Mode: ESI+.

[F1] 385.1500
340.260 100,
349.130 62 (C18H21O7+ loss of 2 H2O),
303.123 52 (C17H19O5+ loss of CH6O4),
321.134 51 (C17H21O6+ loss of CH2O2 + H2O),
275.128 47 (C16H19O4+),
331.118 44 (C18H19O6+ loss of 3 H2O),
285.112 43 (C17H17O4+),
367.137 42,
322.249 42,
257.117 39 (C16H17O3+),
189.091 37 (C12H13O2+),
243.102 37 (C15H15O3+),
275.091 32 (C15H15O5+),
215.106 31 (C14H15O2+),
173.095 30 (C12H13O+),
321.097 29 (C16H17O7+ loss of C2H8O2),
201.091 29 (C13H13O2+),
261.112 28 (C15H17O4+),
187.112 27 (C13H15O+),
229.122 26 (C15H17O2+),
159.081 26 (C11H11O+),
349.092 26,
157.101 26 (C12H13+),
307.118 25 (C16H19O6+ loss of C2H6O3),
367.102 25,
303.085 25 (C16H15O6+ loss of C2H10O3),
259.133 25 (C16H19O3+),
145.101 24
Call: Ion C18H25O9+, likely [M+H]+ of C18H24O9; structure open. Confidence 0.81. Eluted at 231 s.

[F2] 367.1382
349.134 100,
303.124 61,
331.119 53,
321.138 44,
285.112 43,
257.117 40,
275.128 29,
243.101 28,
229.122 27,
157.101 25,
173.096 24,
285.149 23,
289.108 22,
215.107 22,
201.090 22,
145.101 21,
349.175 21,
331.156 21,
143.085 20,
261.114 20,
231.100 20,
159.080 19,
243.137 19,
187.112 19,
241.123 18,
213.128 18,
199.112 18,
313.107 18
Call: Precursor loses 3 H2O to 313.107. Low-mass fragments fit 157.101 C12H13+, 143.085 C11H11+. Eluted at 229 s.

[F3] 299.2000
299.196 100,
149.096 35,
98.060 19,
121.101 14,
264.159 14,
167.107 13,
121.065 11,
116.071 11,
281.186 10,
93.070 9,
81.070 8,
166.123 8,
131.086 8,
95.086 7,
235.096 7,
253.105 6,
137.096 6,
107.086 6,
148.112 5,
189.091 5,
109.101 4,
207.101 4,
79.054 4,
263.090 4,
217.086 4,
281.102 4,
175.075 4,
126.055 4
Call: Low-mass fragments fit 149.096 C10H13O+, 148.112 C10H14N+, 137.096 C9H13O+, 131.086 C10H11+, 121.101 C9H13+, 121.065 C8H9O+, 109.101 C8H13+, 107.086 C8H11+, 98.060 C5H8NO+, 95.086 C7H11+, 93.070 C7H9+, 81.070 C6H9+, 79.054 C6H7+. Eluted at 232 s.

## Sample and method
Source given for the study: environmental samples
Instrument: Q Exactive
Preparation in this study: Seawater extracted by PPL solid-phase extraction, eluted with 100% methanol; reverse-phase C18 LC-MS/MS on a Q Exactive in positive electrospray mode.
Latitude and longitude as deposited: 34.85 N, 121.59 W
Material: seawater dissolved organic matter
Method: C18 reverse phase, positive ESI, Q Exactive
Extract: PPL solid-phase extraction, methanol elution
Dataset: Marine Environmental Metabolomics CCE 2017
